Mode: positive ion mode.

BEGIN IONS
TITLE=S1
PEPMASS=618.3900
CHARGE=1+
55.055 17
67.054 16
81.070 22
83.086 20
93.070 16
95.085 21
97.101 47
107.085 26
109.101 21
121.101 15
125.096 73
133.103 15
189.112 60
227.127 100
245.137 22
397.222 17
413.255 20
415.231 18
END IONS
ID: Best ion formula, uncertain: C31H56NO11+. RT 5.0 min.
Assigned peaks: 55.055 C4H7+ | 67.054 C5H7+ | 81.070 C6H9+ | 83.086 C6H11+ | 93.070 C7H9+ | 95.085 C7H11+ | 97.101 C7H13+ | 107.085 C8H11+ | 109.101 C8H13+ | 189.112 C9H17O4+ | 227.127 C12H19O4+ | 245.137 C12H21O5+ | 397.222 C21H33O7+ | 413.255 C22H37O7+ | 415.231 C21H35O8+

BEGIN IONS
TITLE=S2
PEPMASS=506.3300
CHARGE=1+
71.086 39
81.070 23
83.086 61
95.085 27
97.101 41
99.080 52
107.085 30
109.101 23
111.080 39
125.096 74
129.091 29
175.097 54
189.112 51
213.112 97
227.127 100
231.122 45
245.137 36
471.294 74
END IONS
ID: Best ion formula, uncertain: C25H48NO9+. RT 5.1 min.
Assigned peaks: 71.086 C5H11+ | 81.070 C6H9+ | 83.086 C6H11+ | 95.085 C7H11+ | 97.101 C7H13+ | 99.080 C6H11O+ | 107.085 C8H11+ | 109.101 C8H13+ | 111.080 C7H11O+ | 129.091 C7H13O2+ | 175.097 C8H15O4+ | 189.112 C9H17O4+ | 213.112 C11H17O4+ | 227.127 C12H19O4+ | 231.122 C11H19O5+ | 245.137 C12H21O5+ | 471.294 C25H43O8+ (H2O + NH3 lost)

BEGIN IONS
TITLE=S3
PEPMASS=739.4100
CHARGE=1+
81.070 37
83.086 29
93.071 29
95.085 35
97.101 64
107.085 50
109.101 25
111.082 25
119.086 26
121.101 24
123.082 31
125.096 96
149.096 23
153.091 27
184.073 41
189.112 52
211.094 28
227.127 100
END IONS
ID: Low-mass fragments fit 119.086 C9H11+, 111.082 C7H11O+, 109.101 C8H13+, 107.085 C8H11+, 97.101 C7H13+, 95.085 C7H11+, 93.071 C7H9+, 83.086 C6H11+, 81.070 C6H9+. Formula: undetermined. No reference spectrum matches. RT 5.1 min.

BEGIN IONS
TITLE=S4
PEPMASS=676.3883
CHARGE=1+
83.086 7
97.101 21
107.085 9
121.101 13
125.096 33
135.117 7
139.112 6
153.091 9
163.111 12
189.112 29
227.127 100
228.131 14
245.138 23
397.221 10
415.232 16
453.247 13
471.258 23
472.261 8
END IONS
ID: Best ion formula, uncertain: C33H58NO13+. This scan alone may not settle the call. RT 4.8 min.
Assigned peaks: 83.086 C6H11+ | 97.101 C7H13+ | 107.085 C8H11+ | 135.117 C10H15+ | 139.112 C9H15O+ | 153.091 C9H13O2+ | 163.111 C11H15O+ | 189.112 C9H17O4+ | 227.127 C12H19O4+ | 245.138 C12H21O5+ | 397.221 C21H33O7+ | 415.232 C21H35O8+ | 453.247 C24H37O8+ | 471.258 C24H39O9+

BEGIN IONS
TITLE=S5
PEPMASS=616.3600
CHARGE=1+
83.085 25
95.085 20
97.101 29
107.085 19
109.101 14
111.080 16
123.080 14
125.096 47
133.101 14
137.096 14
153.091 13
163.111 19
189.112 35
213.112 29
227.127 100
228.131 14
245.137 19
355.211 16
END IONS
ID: Low-mass fragments fit 133.101 C10H13+, 109.101 C8H13+, 107.085 C8H11+, 97.101 C7H13+, 95.085 C7H11+, 83.085 C6H11+. Formula candidates: C31H55NO9P+, score 0.21. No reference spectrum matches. RT 4.9 min.

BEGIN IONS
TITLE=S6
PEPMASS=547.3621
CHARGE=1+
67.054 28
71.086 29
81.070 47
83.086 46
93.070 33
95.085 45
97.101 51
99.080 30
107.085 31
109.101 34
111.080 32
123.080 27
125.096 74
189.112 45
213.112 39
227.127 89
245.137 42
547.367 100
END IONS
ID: Low-mass fragments fit 109.101 C8H13+, 107.085 C8H11+, 97.101 C7H13+, 95.085 C7H11+, 93.070 C7H9+, 83.086 C6H11+, 81.070 C6H9+, 71.086 C5H11+, 67.054 C5H7+. Formula candidates: C32H51O7+, score 0.45. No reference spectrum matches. RT 5.1 min.

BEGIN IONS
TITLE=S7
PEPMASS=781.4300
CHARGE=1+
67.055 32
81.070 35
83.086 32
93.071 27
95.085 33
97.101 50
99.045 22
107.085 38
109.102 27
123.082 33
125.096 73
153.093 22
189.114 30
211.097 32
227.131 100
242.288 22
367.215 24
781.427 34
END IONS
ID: Best ion formula, uncertain: C39H66NaO14+. This ion alone may not settle the call. RT 5.1 min.
Assigned peaks: 67.055 C5H7+ | 81.070 C6H9+ | 83.086 C6H11+ | 93.071 C7H9+ | 95.085 C7H11+ | 97.101 C7H13+ | 99.045 C5H7O2+ | 107.085 C8H11+ | 109.102 C8H13+ | 211.097 C11H15O4+ | 781.427 C39H66NaO14+ precursor

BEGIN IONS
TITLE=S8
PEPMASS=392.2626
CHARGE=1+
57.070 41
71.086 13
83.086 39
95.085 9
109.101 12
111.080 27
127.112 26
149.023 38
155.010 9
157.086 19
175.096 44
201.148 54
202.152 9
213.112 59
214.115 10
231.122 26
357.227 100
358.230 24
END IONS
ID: Best ion formula, uncertain: C19H38NO7+. RT 4.9 min.
Assigned peaks: 57.070 C4H9+ | 71.086 C5H11+ | 83.086 C6H11+ | 95.085 C7H11+ | 109.101 C8H13+ | 111.080 C7H11O+ | 127.112 C8H15O+ | 149.023 C8H5O3+ | 157.086 C8H13O3+ | 175.096 C8H15O4+ | 201.148 C11H21O3+ | 213.112 C11H17O4+ | 231.122 C11H19O5+ | 357.227 C19H33O6+ (H2O + NH3 lost)

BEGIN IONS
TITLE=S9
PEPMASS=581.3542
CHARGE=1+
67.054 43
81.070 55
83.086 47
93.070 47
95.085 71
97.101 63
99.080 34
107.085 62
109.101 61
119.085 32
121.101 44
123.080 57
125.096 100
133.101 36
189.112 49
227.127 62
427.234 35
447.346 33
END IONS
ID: Low-mass fragments fit 133.101 C10H13+, 119.085 C9H11+, 109.101 C8H13+, 107.085 C8H11+, 97.101 C7H13+, 95.085 C7H11+, 93.070 C7H9+, 83.086 C6H11+, 81.070 C6H9+, 67.054 C5H7+. Formula: undetermined. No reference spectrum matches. RT 5.1 min.

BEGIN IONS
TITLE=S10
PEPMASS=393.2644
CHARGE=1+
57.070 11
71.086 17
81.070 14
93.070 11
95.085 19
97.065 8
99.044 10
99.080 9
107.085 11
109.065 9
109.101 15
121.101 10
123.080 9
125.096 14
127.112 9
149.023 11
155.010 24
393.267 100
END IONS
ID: Low-mass fragments fit 109.101 C8H13+, 107.085 C8H11+, 95.085 C7H11+, 93.070 C7H9+, 81.070 C6H9+, 71.086 C5H11+, 57.070 C4H9+. Formula: undetermined. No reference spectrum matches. RT 5.0 min.

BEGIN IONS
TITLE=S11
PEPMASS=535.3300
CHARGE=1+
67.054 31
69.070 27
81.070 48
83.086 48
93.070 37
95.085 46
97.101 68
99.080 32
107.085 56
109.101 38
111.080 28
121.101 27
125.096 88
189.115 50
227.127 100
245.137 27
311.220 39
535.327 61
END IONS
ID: Low-mass fragments fit 109.101 C8H13+, 107.085 C8H11+, 97.101 C7H13+, 95.085 C7H11+, 93.070 C7H9+, 83.086 C6H11+, 81.070 C6H9+, 69.070 C5H9+, 67.054 C5H7+. Formula candidates: C30H47O8+, score 0.09. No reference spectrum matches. RT 5.1 min.

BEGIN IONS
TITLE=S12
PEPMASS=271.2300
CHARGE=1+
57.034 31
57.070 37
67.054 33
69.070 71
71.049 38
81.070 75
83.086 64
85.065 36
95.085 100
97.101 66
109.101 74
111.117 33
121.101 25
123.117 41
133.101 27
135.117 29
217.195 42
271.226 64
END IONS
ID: Low-mass fragments fit 69.070 C5H9+, 67.054 C5H7+, 57.070 C4H9+, 57.034 C3H5O+. Formula: undetermined. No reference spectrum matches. RT 5.1 min.

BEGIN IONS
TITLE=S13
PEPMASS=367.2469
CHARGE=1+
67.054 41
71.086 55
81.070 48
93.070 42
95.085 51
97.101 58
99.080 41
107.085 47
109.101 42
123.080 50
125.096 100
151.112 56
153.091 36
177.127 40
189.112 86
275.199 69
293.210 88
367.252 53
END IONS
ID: Formula candidates: C21H35O5+, score 0.74. If C21H35O5+: assigned ions: 293.210 C18H29O3+, 275.199 C18H27O2+, 189.112 C9H17O4+, 177.127 C12H17O+, 153.091 C9H13O2+, 151.112 C10H15O+, 109.101 C8H13+, 107.085 C8H11+, 99.080 C6H11O+, 97.101 C7H13+, 95.085 C7H11+, 93.070 C7H9+, 81.070 C6H9+, 71.086 C5H11+, 67.054 C5H7+. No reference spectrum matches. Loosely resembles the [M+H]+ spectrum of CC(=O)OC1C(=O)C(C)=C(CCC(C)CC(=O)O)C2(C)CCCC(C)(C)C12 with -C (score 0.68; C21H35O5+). RT 4.8 min.

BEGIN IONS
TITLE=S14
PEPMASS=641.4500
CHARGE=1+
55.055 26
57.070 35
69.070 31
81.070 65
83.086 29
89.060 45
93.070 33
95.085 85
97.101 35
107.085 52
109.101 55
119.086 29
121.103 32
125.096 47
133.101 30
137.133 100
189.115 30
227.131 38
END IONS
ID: Low-mass fragments fit 137.133 C10H17+, 133.101 C10H13+, 119.086 C9H11+, 109.101 C8H13+, 107.085 C8H11+, 97.101 C7H13+, 95.085 C7H11+, 93.070 C7H9+, 89.060 C4H9O2+, 83.086 C6H11+, 81.070 C6H9+, 69.070 C5H9+, 57.070 C4H9+, 55.055 C4H7+. Formula: undetermined. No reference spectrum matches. RT 5.2 min.

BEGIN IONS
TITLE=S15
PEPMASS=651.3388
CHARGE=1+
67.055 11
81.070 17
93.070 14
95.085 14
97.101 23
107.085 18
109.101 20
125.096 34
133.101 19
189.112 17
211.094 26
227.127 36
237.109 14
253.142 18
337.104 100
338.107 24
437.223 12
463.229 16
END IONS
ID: Low-mass fragments fit 133.101 C10H13+, 109.101 C8H13+, 107.085 C8H11+, 97.101 C7H13+, 95.085 C7H11+, 93.070 C7H9+, 81.070 C6H9+, 67.055 C5H7+. Formula: undetermined. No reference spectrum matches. RT 5.0 min.

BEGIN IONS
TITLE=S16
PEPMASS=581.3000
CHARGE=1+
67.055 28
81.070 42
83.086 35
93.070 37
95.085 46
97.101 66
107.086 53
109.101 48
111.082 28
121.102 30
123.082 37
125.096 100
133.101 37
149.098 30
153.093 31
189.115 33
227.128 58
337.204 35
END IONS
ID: Low-mass fragments fit 133.101 C10H13+, 111.082 C7H11O+, 109.101 C8H13+, 107.086 C8H11+, 97.101 C7H13+, 95.085 C7H11+, 93.070 C7H9+, 83.086 C6H11+, 81.070 C6H9+, 67.055 C5H7+. Formula: undetermined. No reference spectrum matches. RT 4.8 min.

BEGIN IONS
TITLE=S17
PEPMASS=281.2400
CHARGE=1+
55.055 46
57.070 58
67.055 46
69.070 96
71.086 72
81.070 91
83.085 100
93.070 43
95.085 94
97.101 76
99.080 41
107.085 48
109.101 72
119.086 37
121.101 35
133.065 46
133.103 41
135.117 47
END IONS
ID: Low-mass fragments fit 81.070 C6H9+, 71.086 C5H11+, 69.070 C5H9+, 67.055 C5H7+, 57.070 C4H9+, 55.055 C4H7+. Formula: undetermined. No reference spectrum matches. RT 4.9 min.

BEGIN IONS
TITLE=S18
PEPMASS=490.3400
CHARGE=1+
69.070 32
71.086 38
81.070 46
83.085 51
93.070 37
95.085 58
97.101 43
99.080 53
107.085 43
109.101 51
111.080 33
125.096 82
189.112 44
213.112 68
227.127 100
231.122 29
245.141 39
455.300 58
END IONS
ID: Low-mass fragments fit 109.101 C8H13+, 107.085 C8H11+, 97.101 C7H13+, 95.085 C7H11+, 93.070 C7H9+, 83.085 C6H11+, 81.070 C6H9+, 71.086 C5H11+, 69.070 C5H9+. Formula candidates: C25H48NO8+, score 0.10. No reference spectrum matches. RT 5.1 min.

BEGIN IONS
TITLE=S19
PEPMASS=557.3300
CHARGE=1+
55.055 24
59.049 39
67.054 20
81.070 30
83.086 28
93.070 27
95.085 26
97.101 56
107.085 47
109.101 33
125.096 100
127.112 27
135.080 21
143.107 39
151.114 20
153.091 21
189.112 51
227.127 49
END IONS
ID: Low-mass fragments fit 109.101 C8H13+, 107.085 C8H11+, 97.101 C7H13+, 95.085 C7H11+, 93.070 C7H9+, 83.086 C6H11+, 81.070 C6H9+, 67.054 C5H7+, 59.049 C3H7O+, 55.055 C4H7+. Formula candidates: C29H49O10+, score 0.32. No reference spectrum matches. RT 4.9 min.

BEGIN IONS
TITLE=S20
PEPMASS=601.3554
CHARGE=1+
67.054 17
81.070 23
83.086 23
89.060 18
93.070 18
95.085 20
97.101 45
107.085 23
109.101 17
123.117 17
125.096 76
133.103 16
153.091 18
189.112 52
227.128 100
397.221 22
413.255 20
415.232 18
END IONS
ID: Best ion formula, uncertain: C31H53O11+. This ion alone may not settle the call. RT 5.0 min.
Assigned peaks: 67.054 C5H7+ | 81.070 C6H9+ | 83.086 C6H11+ | 89.060 C4H9O2+ | 93.070 C7H9+ | 95.085 C7H11+ | 97.101 C7H13+ | 107.085 C8H11+ | 109.101 C8H13+ | 123.117 C9H15+ | 153.091 C9H13O2+ | 189.112 C9H17O4+ | 227.128 C12H19O4+ | 397.221 C21H33O7+ | 413.255 C22H37O7+ | 415.232 C21H35O8+

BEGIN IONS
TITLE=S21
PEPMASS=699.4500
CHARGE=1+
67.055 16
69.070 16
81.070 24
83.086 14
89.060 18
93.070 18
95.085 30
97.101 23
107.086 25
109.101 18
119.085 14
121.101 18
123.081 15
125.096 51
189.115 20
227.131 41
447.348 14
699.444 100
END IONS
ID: Low-mass fragments fit 119.085 C9H11+, 109.101 C8H13+, 107.086 C8H11+, 97.101 C7H13+, 95.085 C7H11+, 93.070 C7H9+, 89.060 C4H9O2+, 83.086 C6H11+, 81.070 C6H9+, 69.070 C5H9+, 67.055 C5H7+. Formula: undetermined. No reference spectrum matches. RT 5.2 min.

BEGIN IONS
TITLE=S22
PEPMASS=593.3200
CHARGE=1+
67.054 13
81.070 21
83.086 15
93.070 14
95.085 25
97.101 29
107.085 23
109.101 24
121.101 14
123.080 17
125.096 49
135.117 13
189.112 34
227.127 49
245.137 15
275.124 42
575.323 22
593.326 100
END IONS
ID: Low-mass fragments fit 135.117 C10H15+, 109.101 C8H13+, 107.085 C8H11+, 97.101 C7H13+, 95.085 C7H11+, 93.070 C7H9+, 83.086 C6H11+, 81.070 C6H9+, 67.054 C5H7+. Formula: undetermined. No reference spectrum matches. RT 5.0 min.

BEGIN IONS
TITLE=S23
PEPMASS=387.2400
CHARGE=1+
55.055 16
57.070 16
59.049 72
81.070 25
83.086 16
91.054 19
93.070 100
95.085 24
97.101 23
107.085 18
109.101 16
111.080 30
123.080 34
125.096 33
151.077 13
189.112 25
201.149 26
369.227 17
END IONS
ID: Formula candidates: C20H35O7+, score 0.55. Top candidate: [M+H]+ of C20H34O7. If C20H35O7+: assigned ions: 369.227 C20H33O6+, 201.149 C11H21O3+, 189.112 C9H17O4+, 111.080 C7H11O+, 109.101 C8H13+, 107.085 C8H11+, 97.101 C7H13+, 95.085 C7H11+, 93.070 C7H9+, 91.054 C7H7+, 83.086 C6H11+, 81.070 C6H9+, 59.049 C3H7O+, 57.070 C4H9+, 55.055 C4H7+. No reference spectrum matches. RT 4.9 min.

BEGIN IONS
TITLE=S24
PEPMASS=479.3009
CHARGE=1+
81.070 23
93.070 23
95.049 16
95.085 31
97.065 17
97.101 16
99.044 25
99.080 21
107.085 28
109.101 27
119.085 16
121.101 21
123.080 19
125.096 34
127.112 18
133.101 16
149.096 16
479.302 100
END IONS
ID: Low-mass fragments fit 133.101 C10H13+, 119.085 C9H11+, 109.101 C8H13+, 107.085 C8H11+, 97.101 C7H13+, 95.085 C7H11+, 93.070 C7H9+, 81.070 C6H9+. Formula candidates: C27H43O7+, score 0.46. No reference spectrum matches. RT 5.1 min.

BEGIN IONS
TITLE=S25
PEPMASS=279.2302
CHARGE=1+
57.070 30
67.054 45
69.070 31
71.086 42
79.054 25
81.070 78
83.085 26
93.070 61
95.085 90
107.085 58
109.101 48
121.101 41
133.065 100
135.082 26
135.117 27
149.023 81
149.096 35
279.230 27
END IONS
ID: Tentatively the lipid FA 18:2;O (C18H32O3, [M+H-H2O]+). RT 5.1 min.
Assigned peaks: 57.070 C4H9+ | 67.054 C5H7+ | 69.070 C5H9+ | 71.086 C5H11+ | 79.054 C6H7+ | 81.070 C6H9+ | 83.085 C6H11+ | 93.070 C7H9+ | 95.085 C7H11+ | 107.085 C8H11+ | 109.101 C8H13+ | 133.065 C9H9O+ | 135.117 C10H15+ | 149.096 C10H13O+ | 279.230 C18H31O2+ precursor

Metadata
Organism: Homo sapiens
Mass spectrometer: Q Exactive
Preparation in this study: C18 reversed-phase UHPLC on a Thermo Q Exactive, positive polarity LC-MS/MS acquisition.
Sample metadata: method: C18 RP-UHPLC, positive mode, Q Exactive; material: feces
Data set: ONR HumanStudy
